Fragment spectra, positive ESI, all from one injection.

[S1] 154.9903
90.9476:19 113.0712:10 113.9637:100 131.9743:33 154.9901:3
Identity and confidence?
Reads as inorganic or metal-containing ion. tR 277 s.

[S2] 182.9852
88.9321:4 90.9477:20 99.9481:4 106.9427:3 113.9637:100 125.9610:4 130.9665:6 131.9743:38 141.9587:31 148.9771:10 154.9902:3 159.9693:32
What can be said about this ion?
Reads as inorganic or metal-containing ion. tR 279 s.

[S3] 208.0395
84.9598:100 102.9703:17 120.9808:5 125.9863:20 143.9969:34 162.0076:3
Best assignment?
Likely calcium adduct ion: CaC7H10N3O2+. tR 280 s.

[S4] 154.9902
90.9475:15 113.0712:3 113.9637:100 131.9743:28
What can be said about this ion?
Reads as inorganic or metal-containing ion. tR 284 s.

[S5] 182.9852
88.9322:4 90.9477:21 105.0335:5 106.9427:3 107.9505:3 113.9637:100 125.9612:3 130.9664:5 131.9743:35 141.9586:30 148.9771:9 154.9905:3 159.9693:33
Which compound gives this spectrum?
Reads as inorganic or metal-containing ion. tR 285 s.

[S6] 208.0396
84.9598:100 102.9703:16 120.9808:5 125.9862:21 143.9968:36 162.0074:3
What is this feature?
Likely calcium adduct ion: CaC7H10N3O2+. tR 286 s.

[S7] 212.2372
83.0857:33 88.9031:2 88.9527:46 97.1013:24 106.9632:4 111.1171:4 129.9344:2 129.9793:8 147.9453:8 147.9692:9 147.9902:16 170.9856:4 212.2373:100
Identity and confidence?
The ion is C14H30N+. tR 290 s.

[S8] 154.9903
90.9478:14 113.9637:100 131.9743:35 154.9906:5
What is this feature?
Reads as inorganic or metal-containing ion. tR 292 s.

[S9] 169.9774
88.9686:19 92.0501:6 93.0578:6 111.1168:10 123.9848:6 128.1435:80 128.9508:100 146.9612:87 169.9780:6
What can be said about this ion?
Reads as inorganic or metal-containing ion. tR 293 s.

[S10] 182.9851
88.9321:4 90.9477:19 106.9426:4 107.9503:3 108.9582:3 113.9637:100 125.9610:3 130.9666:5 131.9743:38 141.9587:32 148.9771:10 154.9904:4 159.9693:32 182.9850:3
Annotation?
Reads as inorganic or metal-containing ion. tR 295 s.

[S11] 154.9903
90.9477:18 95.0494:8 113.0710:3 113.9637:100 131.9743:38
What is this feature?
Likely iron adduct ion: FeC4H7N2O+. tR 297 s.

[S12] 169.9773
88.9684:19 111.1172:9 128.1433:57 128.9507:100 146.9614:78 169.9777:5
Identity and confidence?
Reads as inorganic or metal-containing ion. tR 298 s.

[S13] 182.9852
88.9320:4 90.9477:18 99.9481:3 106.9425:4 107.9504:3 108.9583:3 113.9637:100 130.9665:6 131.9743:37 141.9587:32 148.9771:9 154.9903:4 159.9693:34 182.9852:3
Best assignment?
Reads as inorganic or metal-containing ion. tR 301 s.

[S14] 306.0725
100.0216:100[C4H6NS+] 114.0373:5[C5H8NS+] 153.0483:9[C7H9N2S+] 180.0478:14[C9H10NOS+] 190.0318:14[C10H8NOS+] 222.0045:5[C10H8NOS2+ (loss of C4H8N2)] 279.0620:42[C13H15N2OS2+ (loss of HCN)] 306.0725:42[C14H16N3OS2+ precursor]
What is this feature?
C14H16N3OS2+; most likely C14H15N3OS2 as [M+H]+. No structure assigned. tR 304 s.
Possible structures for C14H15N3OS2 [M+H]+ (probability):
- CN1C(C#N)CSC1C1CSC(c2ccccc2O)=N1 (in silico): 16%
- not listed: 84%

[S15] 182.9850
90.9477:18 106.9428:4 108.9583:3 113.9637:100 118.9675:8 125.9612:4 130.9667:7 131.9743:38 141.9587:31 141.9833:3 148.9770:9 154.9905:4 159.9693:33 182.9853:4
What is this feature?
Reads as inorganic or metal-containing ion. tR 306 s.

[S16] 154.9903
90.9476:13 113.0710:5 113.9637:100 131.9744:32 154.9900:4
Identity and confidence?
Reads as inorganic or metal-containing ion. tR 309 s.

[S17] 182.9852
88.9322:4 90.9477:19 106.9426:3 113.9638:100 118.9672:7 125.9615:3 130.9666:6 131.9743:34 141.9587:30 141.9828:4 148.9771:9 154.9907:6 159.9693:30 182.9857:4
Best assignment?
Reads as inorganic or metal-containing ion. tR 312 s.

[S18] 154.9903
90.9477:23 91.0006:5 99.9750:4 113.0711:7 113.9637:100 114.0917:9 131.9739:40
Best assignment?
Reads as inorganic or metal-containing ion. tR 314 s.

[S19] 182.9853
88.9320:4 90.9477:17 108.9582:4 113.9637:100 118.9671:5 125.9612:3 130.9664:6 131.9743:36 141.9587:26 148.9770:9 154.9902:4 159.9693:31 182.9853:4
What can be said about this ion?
Reads as inorganic or metal-containing ion. tR 317 s.

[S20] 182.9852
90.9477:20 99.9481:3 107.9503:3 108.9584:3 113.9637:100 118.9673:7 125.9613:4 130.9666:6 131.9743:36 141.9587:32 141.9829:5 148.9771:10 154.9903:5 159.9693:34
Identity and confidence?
Reads as inorganic or metal-containing ion. tR 322 s.

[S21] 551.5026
81.0700:40[C6H9+] 83.0855:26[C6H11+] 85.1014:19[C6H13+] 95.0856:57[C7H11+] 97.1013:21[C7H13+] 109.1014:46[C8H13+] 111.1168:8[C8H15+] 123.1167:14[C9H15+] 137.1334:6[C10H17+] 214.2672:4 282.2869:4 299.9843:4 323.0714:4 551.5034:100[C35H67O4+ precursor]
Annotation?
Tentative composition C35H67O4+. tR 325 s.

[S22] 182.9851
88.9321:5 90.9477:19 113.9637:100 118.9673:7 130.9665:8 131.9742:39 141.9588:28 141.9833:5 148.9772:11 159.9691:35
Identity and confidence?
Reads as inorganic or metal-containing ion. tR 329 s.

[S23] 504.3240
263.0466:17[C13H12O4P+] 319.1094:40[C17H20O4P+] 375.1722:100[C21H28O4P+] 431.2345:43[C25H36O4P+ (loss of C4H11N)] 487.2970:27[C29H44O4P+ (loss of NH3)]
What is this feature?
Tentatively CC(C)(C)c1cc2c(c(C(C)(C)C)c1)OP(=O)(O)Oc1c(cc(C(C)(C)C)cc1C(C)(C)C)C2 (C29H43O4P, [M+NH4]+). tR 335 s.
Possible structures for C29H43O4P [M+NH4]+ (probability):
- CC(C)(C)c1cc2c(c(C(C)(C)C)c1)OP(=O)(O)Oc1c(cc(C(C)(C)C)cc1C(C)(C)C)C2: 63%
- not listed: 37%

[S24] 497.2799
86.0828:2 130.0863:3 188.0690:3 282.2808:4 302.8481:2 426.3008:4 441.2158:22[C24H35NaO4P+ (loss of C4H8)] 497.2785:100[C28H43NaO4P+ precursor]
Identity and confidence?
Tentatively bis(2,4-ditert-butylphenyl) hydrogen phosphate, CC(C)(C)c1ccc(OP(=O)(O)Oc2ccc(C(C)(C)C)cc2C(C)(C)C)c(C(C)(C)C)c1 (C28H43O4P, [M+Na]+). This ion alone may not settle the call. tR 338 s.

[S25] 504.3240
263.0468:18[C13H12O4P+] 319.1094:44[C17H20O4P+] 375.1724:100[C21H28O4P+] 431.2349:43[C25H36O4P+ (loss of C4H11N)] 487.2975:29[C29H44O4P+ (loss of NH3)]
Identity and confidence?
Tentatively CC(C)(C)c1cc2c(c(C(C)(C)C)c1)OP(=O)(O)Oc1c(cc(C(C)(C)C)cc1C(C)(C)C)C2 (C29H43O4P, [M+NH4]+). tR 341 s.
Possible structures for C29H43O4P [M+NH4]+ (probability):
- CC(C)(C)c1cc2c(c(C(C)(C)C)c1)OP(=O)(O)Oc1c(cc(C(C)(C)C)cc1C(C)(C)C)C2: 63%
- not listed: 37%

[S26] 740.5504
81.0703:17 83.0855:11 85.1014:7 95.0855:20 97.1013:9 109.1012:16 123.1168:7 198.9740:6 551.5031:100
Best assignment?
Formula candidates: C38H78NO12+ (89% of fragment height). Assuming C38H78NO12+: fragments: 551.5031 C35H67O4+, 123.1168 C9H15+, 109.1012 C8H13+, 97.1013 C7H13+, 95.0855 C7H11+, 85.1014 C6H13+, 83.0855 C6H11+, 81.0703 C6H9+. tR 347 s.

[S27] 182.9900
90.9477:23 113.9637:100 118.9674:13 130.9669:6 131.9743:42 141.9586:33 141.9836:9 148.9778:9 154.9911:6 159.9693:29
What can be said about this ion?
Reads as inorganic or metal-containing ion. tR 356 s.

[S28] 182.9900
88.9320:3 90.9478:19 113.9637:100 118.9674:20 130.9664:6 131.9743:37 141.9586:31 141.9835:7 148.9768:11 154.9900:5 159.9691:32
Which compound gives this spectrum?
Reads as inorganic or metal-containing ion. tR 361 s.

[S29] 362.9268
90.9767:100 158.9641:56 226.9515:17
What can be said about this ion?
Likely salt cluster ion: C5H5O10Na6+. tR 382 s.

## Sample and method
Sample origin: Pseudomonas chlororaphis
Instrument: Q Exactive
Time: 96 h
Medium: LB agar
Genotype: wild type
Dataset: Pseud Bac timecourse 2
